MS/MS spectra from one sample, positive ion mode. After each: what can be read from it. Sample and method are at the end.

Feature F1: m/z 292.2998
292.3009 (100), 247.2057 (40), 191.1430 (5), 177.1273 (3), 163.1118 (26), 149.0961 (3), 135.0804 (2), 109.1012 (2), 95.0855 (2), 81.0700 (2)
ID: By mass alone: 95.0855 C7H11+. RT 9.0 min.

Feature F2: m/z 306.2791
306.2791 (100, C20H36NO+ (precursor)), 261.2213 (4, C18H29O+ loss of C2H7N), 180.1383 (16, C11H18NO+), 177.1273 (2, C12H17O+), 161.0809 (4), 143.0703 (4), 135.0804 (6, C9H11O+), 129.0910 (3), 111.0440 (2), 85.1013 (23, C6H13+)
ID: Likely formula C20H35NO ([M+H]+, ion C20H36NO+). Class: Benzene and substituted derivatives. RT 9.1 min.

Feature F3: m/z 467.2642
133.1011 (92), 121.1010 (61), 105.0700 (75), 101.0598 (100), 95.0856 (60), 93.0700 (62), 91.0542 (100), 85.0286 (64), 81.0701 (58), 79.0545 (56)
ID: By mass alone: 133.1011 C10H13+, 121.1010 C9H13+, 105.0700 C8H9+, 101.0598 C5H9O2+, 95.0856 C7H11+, 93.0700 C7H9+, 91.0542 C7H7+, 85.0286 C4H5O2+, 81.0701 C6H9+, 79.0545 C6H7+. Possible markers: 91.0542 (benzyl or tropylium). RT 9.3 min.

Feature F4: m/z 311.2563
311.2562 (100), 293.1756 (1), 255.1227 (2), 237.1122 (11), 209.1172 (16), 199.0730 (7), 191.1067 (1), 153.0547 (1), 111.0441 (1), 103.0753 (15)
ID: By mass alone: 103.0753 C5H11O2+. RT 9.4 min.

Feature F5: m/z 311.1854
311.1830 (4, C17H27O5+ (precursor)), 293.1751 (6, C17H25O4+ loss of H2O), 255.1227 (14, C13H19O5+ loss of C4H8), 237.1122 (78, C13H17O4+ loss of C4H10O), 209.1172 (100, C12H17O3+), 191.1067 (4, C12H15O2+), 181.0495 (4, C9H9O4+), 153.0546 (9, C8H9O3+), 111.0440 (5, C6H7O2+), 103.0753 (7, C5H11O2+)
ID: Likely formula C17H26O5 ([M+H]+, ion C17H27O5+). RT 9.4 min.

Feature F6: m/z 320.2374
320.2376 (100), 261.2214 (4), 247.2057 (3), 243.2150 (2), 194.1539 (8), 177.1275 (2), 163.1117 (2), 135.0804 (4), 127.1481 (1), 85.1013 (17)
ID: By mass alone: 127.1481 C9H19+, 85.1013 C6H13+. RT 9.4 min.

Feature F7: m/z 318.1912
269.1383 (68, C14H21O5+ loss of CH7NO), 241.1434 (30, C13H21O4+ loss of C2H7NO2), 237.1122 (72, C13H17O4+ loss of C2H11NO2), 209.1172 (92, C12H17O3+), 191.1066 (18, C12H15O2+), 181.1222 (14, C11H17O2+), 177.0910 (100), 149.0961 (98, C10H13O+), 121.1011 (34, C9H13+), 107.0855 (5, C8H11+)
ID: Likely formula C15H24O6 ([M+NH4]+, ion C15H28NO6+). RT 9.5 min.

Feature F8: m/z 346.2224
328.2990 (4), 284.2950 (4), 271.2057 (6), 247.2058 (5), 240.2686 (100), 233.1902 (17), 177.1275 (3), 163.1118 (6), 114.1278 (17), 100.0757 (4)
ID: Tentative composition C17H32NO6+. A better scan would help confirm this. RT 9.6 min.

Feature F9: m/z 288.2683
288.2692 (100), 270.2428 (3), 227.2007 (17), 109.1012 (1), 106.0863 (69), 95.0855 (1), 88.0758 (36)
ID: By mass alone: 88.0758 C4H10NO+. RT 9.8 min.

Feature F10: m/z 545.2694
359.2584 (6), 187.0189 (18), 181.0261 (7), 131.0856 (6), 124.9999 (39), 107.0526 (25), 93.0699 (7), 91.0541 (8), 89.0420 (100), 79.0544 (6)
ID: By mass alone: 131.0856 C10H11+, 93.0699 C7H9+, 91.0541 C7H7+, 79.0544 C6H7+. Formula candidates: C27H46O7PS+, score 0.09. RT 9.9 min.

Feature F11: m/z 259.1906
147.0648 (29, C6H11O4+), 129.0542 (57, C6H9O3+), 111.0437 (100, C6H7O2+), 101.0595 (75, C5H9O2+), 83.0491 (12, C5H7O+)
ID: [M+H]+ of C14H26O4; probably Mono(2-ethylhexyl) adipate, CCCCC(CC)COC(=O)CCCCC(=O)O or a near isomer. Class: Fatty Acyls. RT 10.1 min.
Possible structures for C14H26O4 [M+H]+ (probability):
Mono(2-ethylhexyl) adipate, CCCCC(CC)COC(=O)CCCCC(=O)O 20%
Diisobutyl adipate, CC(C)COC(=O)CCCCC(=O)OCC(C)C 4%
none of these 76%

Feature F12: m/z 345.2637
309.2423 (55, C19H33O3+ loss of 2 H2O), 295.2268 (32, C18H31O3+ loss of CH6O2), 277.2162 (100, C18H29O2+ loss of CH8O3), 165.1273 (37, C11H17O+), 139.1117 (60, C9H15O+), 121.1011 (68, C9H13+), 113.0960 (64, C7H13O+), 95.0855 (60, C7H11+), 85.1012 (53, C6H13+), 81.0700 (34, C6H9+)
ID: A weak lead: FA 18:1;O3 methyl ester, C19H36O5, [M+H]+. RT 10.2 min.

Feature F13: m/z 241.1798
200.2009 (7), 147.0652 (13), 129.0546 (39, C6H9O3+), 111.0441 (51, C6H7O2+), 101.0598 (100, C5H9O2+), 83.0493 (21, C5H7O+)
ID: [M+H-H2O]+ of C14H26O4; best candidate, uncertain: dibutyladipate, CCCCOC(=O)CCCCC(=O)OCCCC. RT 10.2 min.
Possible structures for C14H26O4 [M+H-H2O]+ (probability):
dibutyladipate, CCCCOC(=O)CCCCC(=O)OCCCC 52%
Diisobutyl adipate, CC(C)COC(=O)CCCCC(=O)OCC(C)C 10%
6-octoxy-6-oxohexanoic acid, CCCCCCCCOC(=O)CCCCC(=O)O 5%
Mono(2-ethylhexyl) adipate, CCCCC(CC)COC(=O)CCCCC(=O)O 5%
none of these 28%

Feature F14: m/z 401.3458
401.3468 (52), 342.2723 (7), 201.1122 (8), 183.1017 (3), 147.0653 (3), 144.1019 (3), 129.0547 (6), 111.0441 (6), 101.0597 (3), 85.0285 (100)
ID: By mass alone: 129.0547 C6H9O3+, 111.0441 C6H7O2+, 85.0285 C4H5O2+. RT 10.3 min.

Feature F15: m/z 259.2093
259.2091 (100, C15H31OS+ (precursor)), 147.0652 (14), 129.0547 (17), 111.0441 (16), 105.0369 (5, C4H9OS+), 101.0598 (16), 97.1013 (12, C7H13+), 85.1013 (5, C6H13+), 83.0857 (15, C6H11+), 77.0058 (8, C2H5OS+)
ID: Likely formula C15H30OS ([M+H]+, ion C15H31OS+). A better scan would help confirm this. RT 10.5 min.

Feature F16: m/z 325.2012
293.1754 (14, C17H25O4+ loss of CH4O), 281.1648 (14), 261.1487 (62, C16H21O3+ loss of C2H8O2), 237.1117 (10, C13H17O4+ loss of C5H12O), 233.1537 (44, C15H21O2+ loss of C3H8O3), 176.1071 (69), 165.1275 (9, C11H17O+), 129.0546 (100, C6H9O3+), 109.0649 (14, C7H9O+), 101.0598 (81, C5H9O2+)
ID: Likely formula C18H28O5 ([M+H]+, ion C18H29O5+). A better scan would help confirm this. RT 10.5 min.

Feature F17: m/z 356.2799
320.2561 (4), 227.1279 (100, C12H19O4+), 209.1173 (4), 165.0912 (50, C10H13O2+), 147.0805 (4, C10H11O+), 139.0754 (7, C8H11O2+), 133.0860 (17), 121.0648 (64, C8H9O+), 93.0700 (7, C7H9+), 89.0598 (25)
ID: [M+NH4]+ of C20H34O4; best candidate, uncertain: CC(C)(C)CC(C)(C)c1ccc(OCCOCCOCCO)cc1. Class: Benzene and substituted derivatives. RT 10.5 min.
Possible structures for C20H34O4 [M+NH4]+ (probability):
CC(C)(C)CC(C)(C)c1ccc(OCCOCCOCCO)cc1 63%
CCCCCC(C)(C)c1ccc(OCCOCCOCCO)cc1 6%
none of these 31%

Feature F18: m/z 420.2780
295.2634 (32, C19H35O2+), 263.2371 (100, C18H31O+), 245.2265 (88, C18H29+), 133.1012 (28, C10H13+), 121.1013 (27, C9H13+), 109.1013 (36, C8H13+), 97.1012 (35, C7H13+), 95.0856 (44, C7H11+), 83.0857 (32, C6H11+), 81.0701 (43, C6H9+)
ID: The ion is C21H42NO5S+. Class: Fatty Acyls. A better scan would help confirm this. RT 10.6 min.

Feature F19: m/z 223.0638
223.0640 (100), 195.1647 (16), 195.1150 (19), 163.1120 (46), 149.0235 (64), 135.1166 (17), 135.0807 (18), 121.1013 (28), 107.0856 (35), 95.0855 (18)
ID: By mass alone: 135.0807 C9H11O+, 107.0856 C8H11+, 95.0855 C7H11+. RT 10.6 min.

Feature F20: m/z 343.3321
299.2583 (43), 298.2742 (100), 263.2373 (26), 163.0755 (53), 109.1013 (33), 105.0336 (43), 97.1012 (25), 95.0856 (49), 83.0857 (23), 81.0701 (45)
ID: Neutral losses: C2H7N to 298.2742. By mass alone: 109.1013 C8H13+, 97.1012 C7H13+, 95.0856 C7H11+, 83.0857 C6H11+, 81.0701 C6H9+. Formula candidates: C20H43N2O2+, score 0.32. RT 10.6 min.

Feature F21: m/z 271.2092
271.2086 (100, C16H31OS+ (precursor)), 137.1325 (4, C10H17+), 123.1168 (7, C9H15+), 111.1168 (4, C8H15+), 109.1012 (12, C8H13+), 97.1012 (7, C7H13+), 95.0855 (14, C7H11+), 83.0856 (8, C6H11+), 81.0701 (10, C6H9+), 77.0058 (5, C2H5OS+)
ID: Likely formula C16H30OS ([M+H]+, ion C16H31OS+). RT 10.6 min.

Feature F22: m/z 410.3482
393.3213 (16, C21H45O6+ loss of NH3), 239.1492 (12, C10H23O6+), 229.2163 (17), 177.1122 (7), 133.0860 (20), 131.1067 (9, C7H15O2+), 89.0598 (100), 87.0441 (6, C4H7O2+), 85.1013 (40, C6H13+), 83.0858 (7, C6H11+)
ID: [M+NH4]+ of C21H44O6; a weak lead is 2-[2-[2-[2-(2-undecoxyethoxy)ethoxy]ethoxy]ethoxy]ethanol, CCCCCCCCCCCOCCOCCOCCOCCOCCO or something close to it. Class: Organooxygen compounds. RT 10.7 min.

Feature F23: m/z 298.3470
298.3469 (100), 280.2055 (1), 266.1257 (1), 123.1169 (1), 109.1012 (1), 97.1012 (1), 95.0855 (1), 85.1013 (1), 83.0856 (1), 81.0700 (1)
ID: Tentative composition C20H44N+. RT 10.7 min.

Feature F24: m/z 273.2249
273.2247 (100, C16H33OS+ (precursor)), 147.0839 (5, C7H15OS+), 133.0682 (5, C6H13OS+), 111.1168 (5, C8H15+), 97.1012 (13, C7H13+), 95.0856 (6, C7H11+), 85.1013 (8, C6H13+), 83.0857 (14, C6H11+), 81.0701 (5, C6H9+), 77.0058 (7, C2H5OS+)
ID: Likely formula C16H32OS ([M+H]+, ion C16H33OS+). RT 10.7 min.

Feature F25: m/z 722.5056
291.2319 (31, C19H31O2+), 247.2057 (26, C17H27O+), 177.1121 (13, C8H17O4+), 149.0963 (10, C10H13O+), 147.0805 (13, C10H11O+), 133.0860 (66, C6H13O3+), 121.0648 (18, C8H9O+), 89.0598 (100, C4H9O2+), 87.0441 (27, C4H7O2+), 85.1013 (18, C6H13+)
ID: [M+NH4]+ of C37H68O12; a weak lead is CCCCCCCCCc1ccc(OCCOCCOCCOCCOCCOCCOCCOCCOCCOCCOCCO)cc1 or something close to it. Class: Phenol ethers. RT 10.7 min.
Possible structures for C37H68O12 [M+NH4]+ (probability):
CCCCCCCCCc1ccc(OCCOCCOCCOCCOCCOCCOCCOCCOCCOCCOCCO)cc1 34%
CCCCCCC(C)(C)c1ccc(OCCOCCOCCOCCOCCOCCOCCOCCOCCOCCOCCO)cc1 9%
CCC(C)CCC(CC)c1ccc(OCCOCCOCCOCCOCCOCCOCCOCCOCCOCCOCCO)cc1 4%
none of these 53%

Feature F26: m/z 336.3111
319.2845 (27, C18H39O4+ loss of NH3), 318.2212 (6), 295.2091 (14), 259.2058 (7), 151.0966 (100, C6H15O4+), 133.0860 (23), 107.0703 (4, C4H11O3+), 99.1169 (4), 89.0598 (70), 85.1013 (48, C6H13+)
ID: [M+NH4]+ of C18H38O4; probably Triethylene Glycol Monododecyl Ether, CCCCCCCCCCCCOCCOCCOCCO or a near isomer. Class: Organooxygen compounds. RT 10.7 min.
Possible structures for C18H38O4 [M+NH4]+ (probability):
Triethylene Glycol Monododecyl Ether, CCCCCCCCCCCCOCCOCCOCCO 72%
2-[2-[2-(10-methylundecoxy)ethoxy]ethoxy]ethanol, CC(C)CCCCCCCCCOCCOCCOCCO 6%
2-[2-[2-(3-methylundecoxy)ethoxy]ethoxy]ethanol, CCCCCCCCC(C)CCOCCOCCOCCO 5%
2-[2-[2-(9-methylundecoxy)ethoxy]ethoxy]ethanol, CCC(C)CCCCCCCCOCCOCCOCCO 4%
2-[2-[2-(5-methylundecoxy)ethoxy]ethoxy]ethanol, CCCCCCC(C)CCCCOCCOCCOCCO 3%
none of these 10%

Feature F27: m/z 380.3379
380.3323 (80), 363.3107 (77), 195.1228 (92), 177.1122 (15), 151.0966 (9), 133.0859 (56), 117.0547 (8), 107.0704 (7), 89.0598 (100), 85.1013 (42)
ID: Neutral losses: NH3 to 363.3107. By mass alone: 151.0966 C6H15O4+, 133.0859 C6H13O3+, 117.0547 C5H9O3+, 107.0704 C4H11O3+, 89.0598 C4H9O2+, 85.1013 C6H13+. Possible markers: 133.0859 (polyethylene glycol unit), 89.0598 (polyethylene glycol unit). RT 10.7 min.

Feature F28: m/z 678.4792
291.2321 (31, C19H31O2+), 247.2059 (25, C17H27O+), 177.1125 (15, C8H17O4+), 149.0964 (11, C10H13O+), 147.0804 (13, C10H11O+), 133.0860 (65, C6H13O3+), 121.0650 (18, C8H9O+), 89.0598 (100, C4H9O2+), 87.0442 (24, C4H7O2+), 85.1014 (20, C6H13+)
ID: [M+NH4]+ of C35H64O11; a weak lead is CCCCCCCCCc1ccc(OCCOCCOCCOCCOCCOCCOCCOCCOCCOCCO)cc1 or something close to it. Class: Phenol ethers. RT 10.7 min.
Possible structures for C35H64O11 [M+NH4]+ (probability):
CCCCCCCCCc1ccc(OCCOCCOCCOCCOCCOCCOCCOCCOCCOCCO)cc1 18%
CCCCCCC(C)(C)c1ccc(OCCOCCOCCOCCOCCOCCOCCOCCOCCOCCO)cc1 14%
CC(C)CC(C)CC(C)c1ccc(OCCOCCOCCOCCOCCOCCOCCOCCOCCOCCO)cc1 6%
none of these 62%

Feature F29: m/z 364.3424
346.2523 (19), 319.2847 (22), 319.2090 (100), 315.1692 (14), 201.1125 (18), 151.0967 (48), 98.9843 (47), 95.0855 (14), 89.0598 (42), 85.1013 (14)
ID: Likely formula C20H42O4 ([M+NH4]+, ion C20H46NO4+). RT 10.8 min.

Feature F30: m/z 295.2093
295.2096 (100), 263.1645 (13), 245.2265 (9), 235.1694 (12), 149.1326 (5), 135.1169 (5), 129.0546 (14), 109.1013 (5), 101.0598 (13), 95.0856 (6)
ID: By mass alone: 149.1326 C11H17+, 135.1169 C10H15+, 109.1013 C8H13+, 95.0856 C7H11+. RT 10.8 min.

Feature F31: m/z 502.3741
485.3475 (26, C27H49O7+ loss of NH3), 359.2065 (45, C18H31O7+), 291.2320 (38), 247.2057 (25, C17H27O+), 209.1172 (16, C12H17O3+), 165.0911 (44, C10H13O2+), 133.0859 (68), 121.0648 (57, C8H9O+), 89.0598 (100), 85.1013 (22, C6H13+)
ID: [M+NH4]+ of C27H48O7; a weak lead is CCCCCCCCCc1ccc(OCCOCCOCCOCCOCCOCCO)cc1 or something close to it. Class: Benzene and substituted derivatives. RT 10.8 min.
Possible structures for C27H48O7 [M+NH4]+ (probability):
CCCCCCC(C)(C)c1ccc(OCCOCCOCCOCCOCCOCCO)cc1 21%
CCCCCCCCCc1ccc(OCCOCCOCCOCCOCCOCCO)cc1 14%
none of these 65%

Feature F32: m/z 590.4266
291.2320 (41, C19H31O2+), 247.2058 (28, C17H27O+), 177.1127 (17), 165.0911 (23, C10H13O2+), 147.0806 (14, C10H11O+), 133.0860 (71), 121.0649 (32, C8H9O+), 89.0598 (100), 87.0442 (15, C4H7O2+), 85.1013 (20, C6H13+)
ID: [M+NH4]+ of C31H56O9; a weak lead is CCCCCCCCCc1ccc(OCCOCCOCCOCCOCCOCCOCCOCCO)cc1 or something close to it. Class: Phenol ethers. RT 10.8 min.
Possible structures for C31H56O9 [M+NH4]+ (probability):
CCCCCCCCCc1ccc(OCCOCCOCCOCCOCCOCCOCCOCCO)cc1 30%
CCCCCCC(C)(C)c1ccc(OCCOCCOCCOCCOCCOCCOCCOCCO)cc1 20%
none of these 50%

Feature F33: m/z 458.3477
441.3213 (26, C25H45O6+ loss of NH3), 315.1805 (100, C16H27O6+), 291.2320 (22), 247.2057 (19, C17H27O+), 209.1173 (25, C12H17O3+), 165.0911 (57, C10H13O2+), 133.0860 (70), 121.0648 (87, C8H9O+), 89.0598 (93), 85.1013 (26, C6H13+)
ID: [M+NH4]+ of C25H44O6; a weak lead is CCCCCCCCCc1ccc(OCCOCCOCCOCCOCCO)cc1 or something close to it. Class: Benzene and substituted derivatives. RT 10.8 min.
Possible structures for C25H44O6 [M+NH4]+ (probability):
CCCCCCC(C)(C)c1ccc(OCCOCCOCCOCCOCCO)cc1 28%
CCCCCCCCCc1ccc(OCCOCCOCCOCCOCCO)cc1 14%
none of these 58%

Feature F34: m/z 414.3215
397.2957 (8, C23H41O5+ loss of NH3), 271.1541 (100, C14H23O5+), 209.1173 (12, C12H17O3+), 165.0911 (46, C10H13O2+), 147.0805 (7, C10H11O+), 133.0860 (24), 121.0648 (70, C8H9O+), 93.0699 (8, C7H9+), 89.0598 (47), 85.1013 (19, C6H13+)
ID: Likely formula C23H40O5 ([M+NH4]+, ion C23H44NO5+). RT 10.8 min.
Possible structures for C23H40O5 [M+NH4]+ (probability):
CCCCCCC(C)(C)c1ccc(OCCOCCOCCOCCO)cc1 30%
none of these 70%

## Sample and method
Source given for the study: environmental samples
MS platform: Q Exactive
Study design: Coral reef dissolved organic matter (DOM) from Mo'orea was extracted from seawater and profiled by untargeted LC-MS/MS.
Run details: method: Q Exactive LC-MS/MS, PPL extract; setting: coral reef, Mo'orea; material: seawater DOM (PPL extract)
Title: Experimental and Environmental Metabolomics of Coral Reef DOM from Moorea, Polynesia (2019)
